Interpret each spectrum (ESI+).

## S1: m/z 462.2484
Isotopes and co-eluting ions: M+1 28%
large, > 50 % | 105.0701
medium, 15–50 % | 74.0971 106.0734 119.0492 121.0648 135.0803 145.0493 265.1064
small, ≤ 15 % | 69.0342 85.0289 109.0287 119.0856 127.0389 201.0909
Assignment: Ion C25H36NO7+, likely [M+NH4]+ of C25H32O7; structure open. (p = 0.78). It comes off at 2.5 min. Energy setting: 30.
Fragment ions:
  201.0909 C13H13O2+
  145.0493 C6H9O4+
  135.0803 C9H11O+
  127.0389 C6H7O3+
  121.0648 C8H9O+
  119.0856 C9H11+
  119.0492 C8H7O+
  109.0287 C6H5O2+
  105.0701 C8H9+
  85.0289 C4H5O2+
  69.0342 C4H5O+

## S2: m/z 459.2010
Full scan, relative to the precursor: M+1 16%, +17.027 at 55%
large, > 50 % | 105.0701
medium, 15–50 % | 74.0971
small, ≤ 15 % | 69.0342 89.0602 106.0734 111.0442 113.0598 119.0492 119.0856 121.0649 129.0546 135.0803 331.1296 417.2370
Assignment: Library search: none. No confident formula. Fragments with one fitting formula: 119.0856 C9H11+, 105.0701 C8H9+, 74.0971 C4H12N+. It comes off at 2.6 min. Energy setting: 30.

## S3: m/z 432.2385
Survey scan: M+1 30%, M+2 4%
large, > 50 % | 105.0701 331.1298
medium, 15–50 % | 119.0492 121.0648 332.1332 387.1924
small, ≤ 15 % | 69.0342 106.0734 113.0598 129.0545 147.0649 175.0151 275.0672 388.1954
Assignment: Ion C24H34NO6+, likely [M+NH4]+ of C24H30O6; structure open. This scan alone may not settle the call. (p = 0.92). It comes off at 2.5 min. Energy setting: 30.
Fragment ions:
  147.0649 C6H11O4+
  129.0545 C6H9O3+
  121.0648 C8H9O+
  119.0492 C8H7O+
  113.0598 C6H9O2+
  105.0701 C8H9+
  69.0342 C4H5O+

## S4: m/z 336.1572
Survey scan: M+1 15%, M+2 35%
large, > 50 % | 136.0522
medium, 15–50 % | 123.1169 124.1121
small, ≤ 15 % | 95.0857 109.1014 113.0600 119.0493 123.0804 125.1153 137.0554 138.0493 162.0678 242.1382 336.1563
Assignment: Best ion formula, uncertain: C15H27ClNO5+. (p = 0.50). It comes off at 2.6 min. Energy setting: 30.
Fragment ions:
  336.1563 C15H27ClNO5+ (precursor)
  242.1382 C12H20NO4+ (loss of C3H7ClO)
  136.0522 C5H11ClNO+
  124.1121 C8H14N+
Ranked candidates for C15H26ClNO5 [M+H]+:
  CC1(C)CC(OC(=O)CCC(=O)O)CC(C)(C)N1OCCCl (in silico): 15%
  not listed: 85%

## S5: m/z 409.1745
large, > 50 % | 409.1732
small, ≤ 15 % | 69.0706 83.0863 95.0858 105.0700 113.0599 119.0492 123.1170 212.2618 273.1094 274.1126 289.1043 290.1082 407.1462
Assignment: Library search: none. No confident formula. Fragments with one fitting formula: 113.0599 C6H9O2+, 105.0700 C8H9+, 95.0858 C7H11+, 83.0863 C6H11+, 69.0706 C5H9+. The spectrum may be mixed. It comes off at 2.6 min. Energy setting: 30.

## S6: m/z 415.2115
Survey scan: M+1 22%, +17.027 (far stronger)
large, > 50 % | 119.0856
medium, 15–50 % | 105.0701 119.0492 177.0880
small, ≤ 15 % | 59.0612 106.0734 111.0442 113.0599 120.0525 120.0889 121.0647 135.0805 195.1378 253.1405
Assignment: Ion C24H31O6+, likely [M+H]+ of C24H30O6; structure open. (p = 0.73). It comes off at 2.6 min. Energy setting: 30.
Fragment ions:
  121.0647 C8H9O+
  119.0856 C9H11+
  119.0492 C8H7O+
  105.0701 C8H9+
Ranked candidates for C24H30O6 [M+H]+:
  Dimethyldibenzylidene sorbitol, Cc1ccc(C2OC3COC(c4ccc(C)c(C)c4)OC3C(C(O)CO)O2)cc1C: 9%
  Cc1ccc(C2OC3COC(c4ccc(C)cc4C)OC3C(C(O)CO)O2)c(C)c1: 5%
  Cc1ccc(C2OCC3OC(c4ccc(C(C)C)cc4)OC(C(O)CO)C3O2)cc1 (in silico): 3%
  not listed: 83%

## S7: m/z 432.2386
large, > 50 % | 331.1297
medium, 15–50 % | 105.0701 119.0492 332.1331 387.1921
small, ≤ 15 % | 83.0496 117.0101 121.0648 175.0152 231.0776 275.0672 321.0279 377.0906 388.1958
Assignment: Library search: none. No confident formula. Fragments with one fitting formula: 121.0648 C8H9O+, 105.0701 C8H9+, 83.0496 C5H7O+. The spectrum may be mixed. It comes off at 2.7 min. Energy setting: 30.

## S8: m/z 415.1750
large, > 50 % | 105.0701 119.0856
medium, 15–50 % | 119.0492
small, ≤ 15 % | 59.0612 69.0342 95.0495 106.0734 111.0442 120.0528 120.0889 121.0648 133.0645 135.0802 177.0882
Assignment: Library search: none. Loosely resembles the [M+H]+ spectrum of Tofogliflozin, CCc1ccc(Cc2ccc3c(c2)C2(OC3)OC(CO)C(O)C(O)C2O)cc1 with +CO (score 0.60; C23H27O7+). No confident formula. Fragments with one fitting formula: 121.0648 C8H9O+, 119.0856 C9H11+, 105.0701 C8H9+. The spectrum may be mixed. It comes off at 2.7 min. Energy setting: 30.

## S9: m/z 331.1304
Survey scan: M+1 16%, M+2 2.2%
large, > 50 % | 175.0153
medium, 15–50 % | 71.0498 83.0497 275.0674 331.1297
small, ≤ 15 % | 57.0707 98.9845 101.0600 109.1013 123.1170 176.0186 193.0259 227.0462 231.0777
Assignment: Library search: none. Candidate ion formulas, none certain: C15H24O6P+, score 0.82; C20H20NaO3+, score 0.14. If right, neutral C15H23O6P, [M+H]+. Assuming C15H24O6P+: fragments: 275.0674 C11H16O6P+, 231.0777 C10H16O4P+, 175.0153 C6H8O4P+, 101.0600 C5H9O2+, 98.9845 H4O4P+, 83.0497 C5H7O+, 71.0498 C4H7O+, 57.0707 C4H9+. Neutral losses: C4H8 to 275.0674. It comes off at 2.7 min. Energy setting: 30.

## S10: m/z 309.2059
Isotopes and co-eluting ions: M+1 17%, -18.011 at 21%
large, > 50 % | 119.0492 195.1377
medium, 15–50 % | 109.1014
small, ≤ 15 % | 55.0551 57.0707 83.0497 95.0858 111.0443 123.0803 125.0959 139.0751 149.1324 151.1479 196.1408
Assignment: Ion C18H29O4+, likely [M+H]+ of C18H28O4; structure open. (p = 0.78). It comes off at 2.6 min. Energy setting: 30.
Fragment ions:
  195.1377 C12H19O2+
  151.1479 C11H19+
  149.1324 C11H17+
  139.0751 C8H11O2+
  125.0959 C8H13O+
  123.0803 C8H11O+
  119.0492 C8H7O+
  111.0443 C6H7O2+
  109.1014 C8H13+
  95.0858 C7H11+
  83.0497 C5H7O+
  57.0707 C4H9+
  55.0551 C4H7+

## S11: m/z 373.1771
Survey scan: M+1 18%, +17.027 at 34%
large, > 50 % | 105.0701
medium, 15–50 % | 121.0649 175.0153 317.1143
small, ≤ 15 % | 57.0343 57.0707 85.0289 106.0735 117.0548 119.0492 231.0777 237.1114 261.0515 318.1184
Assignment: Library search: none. No confident formula. Neutral losses: C4H8 to 317.1143. Fragments with one fitting formula: 121.0649 C8H9O+, 117.0548 C5H9O3+, 105.0701 C8H9+, 85.0289 C4H5O2+. It comes off at 2.6 min. Energy setting: 30.

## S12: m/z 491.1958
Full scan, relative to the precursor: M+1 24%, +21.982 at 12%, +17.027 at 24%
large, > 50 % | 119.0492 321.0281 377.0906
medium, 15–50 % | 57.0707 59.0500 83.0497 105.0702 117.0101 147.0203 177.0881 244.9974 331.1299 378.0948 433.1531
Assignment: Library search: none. No confident formula. Fragments with one fitting formula: 105.0702 C8H9+, 83.0497 C5H7O+. It comes off at 2.6 min. Energy setting: 30.

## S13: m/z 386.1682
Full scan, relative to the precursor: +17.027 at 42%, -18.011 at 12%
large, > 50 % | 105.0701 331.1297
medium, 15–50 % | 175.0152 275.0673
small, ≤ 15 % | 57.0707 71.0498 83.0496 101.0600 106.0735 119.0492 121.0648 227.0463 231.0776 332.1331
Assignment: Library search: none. No confident formula. Fragments with one fitting formula: 105.0701 C8H9+, 101.0600 C5H9O2+, 83.0496 C5H7O+, 71.0498 C4H7O+. It comes off at 2.7 min. Energy setting: 30.

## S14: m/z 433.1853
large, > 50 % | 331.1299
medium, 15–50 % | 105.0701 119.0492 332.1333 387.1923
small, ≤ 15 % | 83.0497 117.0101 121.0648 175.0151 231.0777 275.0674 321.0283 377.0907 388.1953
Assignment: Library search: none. No confident formula. Fragments with one fitting formula: 121.0648 C8H9O+, 105.0701 C8H9+, 83.0497 C5H7O+. The spectrum may be mixed. It comes off at 2.7 min. Energy setting: 30.

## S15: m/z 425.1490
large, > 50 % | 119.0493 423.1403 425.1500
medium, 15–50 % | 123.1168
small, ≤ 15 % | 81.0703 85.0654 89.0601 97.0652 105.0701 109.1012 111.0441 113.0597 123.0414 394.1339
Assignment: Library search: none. No confident formula. Fragments with one fitting formula: 113.0597 C6H9O2+, 111.0441 C6H7O2+, 109.1012 C8H13+, 105.0701 C8H9+, 97.0652 C6H9O+, 89.0601 C4H9O2+, 85.0654 C5H9O+, 81.0703 C6H9+. The spectrum may be mixed. It comes off at 2.5 min. Energy setting: 30.

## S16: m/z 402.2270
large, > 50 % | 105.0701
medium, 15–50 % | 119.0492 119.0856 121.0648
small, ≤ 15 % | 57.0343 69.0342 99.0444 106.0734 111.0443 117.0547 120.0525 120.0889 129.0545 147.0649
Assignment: Best ion formula, uncertain: C23H32NO5+. This scan alone may not settle the call. (p = 0.69) The spectrum may be mixed. It comes off at 2.5 min. Energy setting: 30.
Fragment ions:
  129.0545 C6H9O3+
  121.0648 C8H9O+
  119.0856 C9H11+
  119.0492 C8H7O+
  105.0701 C8H9+
  69.0342 C4H5O+

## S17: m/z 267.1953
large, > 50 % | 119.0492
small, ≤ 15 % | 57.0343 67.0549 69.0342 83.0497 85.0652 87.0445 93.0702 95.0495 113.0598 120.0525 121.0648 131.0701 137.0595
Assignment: Ion C16H27O3+, likely [M+H]+ of C16H26O3; structure open. (p = 0.75) The spectrum may be mixed. It comes off at 2.6 min. Energy setting: 30.
Fragment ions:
  121.0648 C8H9O+
  119.0492 C8H7O+
  113.0598 C6H9O2+
  95.0495 C6H7O+
  69.0342 C4H5O+

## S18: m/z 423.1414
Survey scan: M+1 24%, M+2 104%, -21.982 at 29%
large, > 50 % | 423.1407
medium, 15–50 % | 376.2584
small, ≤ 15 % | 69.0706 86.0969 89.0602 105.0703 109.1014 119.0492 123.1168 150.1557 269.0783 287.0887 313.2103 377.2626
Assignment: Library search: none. No confident formula. Fragments with one fitting formula: 109.1014 C8H13+, 105.0703 C8H9+, 89.0602 C4H9O2+, 86.0969 C5H12N+, 69.0706 C5H9+. Commonly read as 89.0602 (polyethylene glycol unit), though other structures fit. It comes off at 2.6 min. Energy setting: 30.

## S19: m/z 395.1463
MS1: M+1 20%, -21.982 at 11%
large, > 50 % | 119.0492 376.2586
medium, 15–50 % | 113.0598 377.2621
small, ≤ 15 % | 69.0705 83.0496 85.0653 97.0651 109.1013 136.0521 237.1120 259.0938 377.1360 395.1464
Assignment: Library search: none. No confident formula. Fragments with one fitting formula: 113.0598 C6H9O2+, 97.0651 C6H9O+, 85.0653 C5H9O+, 83.0496 C5H7O+. It comes off at 2.7 min. Energy setting: 30.

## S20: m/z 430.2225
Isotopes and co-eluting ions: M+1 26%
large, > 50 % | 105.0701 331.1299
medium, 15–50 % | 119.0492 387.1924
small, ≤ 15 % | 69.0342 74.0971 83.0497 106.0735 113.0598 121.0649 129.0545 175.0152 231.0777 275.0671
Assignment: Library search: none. No confident formula. Fragments with one fitting formula: 121.0649 C8H9O+, 105.0701 C8H9+. It comes off at 2.7 min. Energy setting: 30.

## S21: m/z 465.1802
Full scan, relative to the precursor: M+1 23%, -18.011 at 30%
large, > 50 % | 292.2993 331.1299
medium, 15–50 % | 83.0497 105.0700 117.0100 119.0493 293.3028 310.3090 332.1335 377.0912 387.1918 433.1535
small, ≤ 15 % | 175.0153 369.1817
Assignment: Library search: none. No confident formula. Fragments with one fitting formula: 105.0700 C8H9+, 83.0497 C5H7O+. It comes off at 2.6 min. Energy setting: 30.

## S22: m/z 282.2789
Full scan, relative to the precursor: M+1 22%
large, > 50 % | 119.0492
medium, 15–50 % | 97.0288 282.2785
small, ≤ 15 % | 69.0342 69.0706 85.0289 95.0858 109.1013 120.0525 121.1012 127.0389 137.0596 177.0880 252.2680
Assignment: Best ion formula, uncertain: C18H36NO+. It comes off at 2.5 min. Energy setting: 30.

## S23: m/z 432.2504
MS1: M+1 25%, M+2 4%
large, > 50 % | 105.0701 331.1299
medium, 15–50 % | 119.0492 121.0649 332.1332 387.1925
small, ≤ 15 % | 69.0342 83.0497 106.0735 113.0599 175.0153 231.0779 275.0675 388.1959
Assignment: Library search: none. Candidate ion formulas, none certain: C21H39NO6P+, score 0.51. If right, neutral C21H38NO6P, [M+H]+. Assuming C21H39NO6P+: fragment formulas: 387.1925 C19H32O6P+, 331.1299 C15H24O6P+, 275.0675 C11H16O6P+, 175.0153 C6H8O4P+, 121.0649 C8H9O+, 119.0492 C8H7O+, 113.0599 C6H9O2+, 105.0701 C8H9+, 83.0497 C5H7O+, 69.0342 C4H5O+. Neutral losses: C2H7N to 387.1925. It comes off at 2.6 min. Energy setting: 30.

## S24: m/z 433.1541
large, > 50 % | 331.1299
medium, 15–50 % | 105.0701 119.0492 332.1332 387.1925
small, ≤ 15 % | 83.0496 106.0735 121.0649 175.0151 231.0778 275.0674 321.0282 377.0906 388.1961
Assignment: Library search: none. Candidate ion formulas, none certain: C20H25N4O5S+, score 0.47; C24H27NaO4P+, score 0.14. Fragments with one fitting formula: 121.0649 C8H9O+, 105.0701 C8H9+, 83.0496 C5H7O+. The spectrum may be mixed. It comes off at 2.6 min. Energy setting: 30.

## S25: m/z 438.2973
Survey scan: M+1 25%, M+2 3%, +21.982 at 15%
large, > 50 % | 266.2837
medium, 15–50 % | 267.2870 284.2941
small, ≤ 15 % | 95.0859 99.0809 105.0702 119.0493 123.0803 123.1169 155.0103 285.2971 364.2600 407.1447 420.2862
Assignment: Ion formula C21H45NO6P+; adduct and structure open. It comes off at 2.5 min. Energy setting: 30.

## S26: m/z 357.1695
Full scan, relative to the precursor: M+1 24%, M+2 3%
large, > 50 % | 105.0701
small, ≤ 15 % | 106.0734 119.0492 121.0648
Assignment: Ion C21H25O5+, likely [M+H]+ of C21H24O5; structure open. (p = 0.73). It comes off at 2.5 min. Energy setting: 30.
Fragment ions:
  119.0492 C8H7O+
  105.0701 C8H9+
Ranked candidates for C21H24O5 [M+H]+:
  Cc1ccc(C2OC(CO)C3OC(c4ccc(C)cc4)OCC3O2)cc1 (in silico): 12%
  not listed: 88%

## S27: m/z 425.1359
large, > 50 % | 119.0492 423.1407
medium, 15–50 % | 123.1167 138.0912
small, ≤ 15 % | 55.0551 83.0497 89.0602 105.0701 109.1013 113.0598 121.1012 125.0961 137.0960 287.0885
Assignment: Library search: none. No confident formula. Fragments with one fitting formula: 138.0912 C8H12NO+, 137.0960 C9H13O+, 125.0961 C8H13O+, 121.1012 C9H13+, 113.0598 C6H9O2+, 109.1013 C8H13+, 105.0701 C8H9+, 89.0602 C4H9O2+, 83.0497 C5H7O+. The spectrum may be mixed. It comes off at 2.7 min. Energy setting: 30.

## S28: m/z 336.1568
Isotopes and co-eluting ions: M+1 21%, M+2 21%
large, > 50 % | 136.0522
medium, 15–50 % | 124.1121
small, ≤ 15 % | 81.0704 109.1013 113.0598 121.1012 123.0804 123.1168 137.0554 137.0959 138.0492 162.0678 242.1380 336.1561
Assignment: Best ion formula, uncertain: C15H27ClNO5+. (p = 0.50). It comes off at 2.4 min. Energy setting: 30.
Fragment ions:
  336.1561 C15H27ClNO5+ (precursor)
  136.0522 C5H11ClNO+
  124.1121 C8H14N+
  123.0804 C8H11O+
  109.1013 C8H13+
Ranked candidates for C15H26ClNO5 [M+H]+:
  CC1(C)CC(OC(=O)CCC(=O)O)CC(C)(C)N1OCCCl (in silico): 15%
  not listed: 85%

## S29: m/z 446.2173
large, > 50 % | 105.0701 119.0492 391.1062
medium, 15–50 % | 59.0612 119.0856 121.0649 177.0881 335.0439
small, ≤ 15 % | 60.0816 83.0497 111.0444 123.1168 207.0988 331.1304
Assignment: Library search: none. No confident formula. Fragments with one fitting formula: 121.0649 C8H9O+, 119.0856 C9H11+, 111.0444 C6H7O2+, 105.0701 C8H9+, 83.0497 C5H7O+. The spectrum may be mixed. It comes off at 2.7 min. Energy setting: 30.

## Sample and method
Sample origin: Cricetulus griseus
Acquired on: Thermo Q Exactive Orbitrap
Extract: acidified chloroform/methanol (1:2)
Material: Golgi membrane from CHO cells
Sample: Golgi membrane sample; chromatography: Reversed phase; ACQUITY BEH C8 column (2.1 × 100 mm, 1.7 µm)
Project: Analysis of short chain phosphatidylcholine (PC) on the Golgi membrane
